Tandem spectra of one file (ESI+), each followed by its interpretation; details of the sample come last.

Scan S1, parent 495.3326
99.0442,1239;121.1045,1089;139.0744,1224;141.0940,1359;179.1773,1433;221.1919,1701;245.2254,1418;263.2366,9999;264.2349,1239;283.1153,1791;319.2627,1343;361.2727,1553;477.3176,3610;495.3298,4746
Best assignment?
Ion formula probably C28H47O7+. Estimated probability 0.60. Eluted at 524 s.
Peak assignments: 99.0442 C5H7O2+; 139.0744 C8H11O2+; 179.1773 C13H23+; 221.1919 C15H25O+; 245.2254 C18H29+; 263.2366 C18H31O+; 283.1153 C14H19O6+; 319.2627 C21H35O2+; 361.2727 C23H37O3+; 477.3176 C28H45O6+ (H2O lost); 495.3298 C28H47O7+ precursor

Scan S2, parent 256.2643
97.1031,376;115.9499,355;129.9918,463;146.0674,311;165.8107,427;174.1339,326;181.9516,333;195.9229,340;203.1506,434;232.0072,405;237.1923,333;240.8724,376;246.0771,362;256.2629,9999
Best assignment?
Ion formula probably C16H34NO+. This scan alone may not settle the call. Eluted at 546 s.

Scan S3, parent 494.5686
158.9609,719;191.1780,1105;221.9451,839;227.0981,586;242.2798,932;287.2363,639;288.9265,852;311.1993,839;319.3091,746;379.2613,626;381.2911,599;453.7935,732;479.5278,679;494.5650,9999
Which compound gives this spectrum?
Ion formula probably C34H72N+. This scan alone may not settle the call. Eluted at 561 s.

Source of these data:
Source: Cyanobacteria
Instrument: maXis
Preparation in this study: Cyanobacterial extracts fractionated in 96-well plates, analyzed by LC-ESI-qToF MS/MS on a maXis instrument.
This injection: method: LC-ESI-qToF MS/MS, maXis
Data set: Cyanobacteria
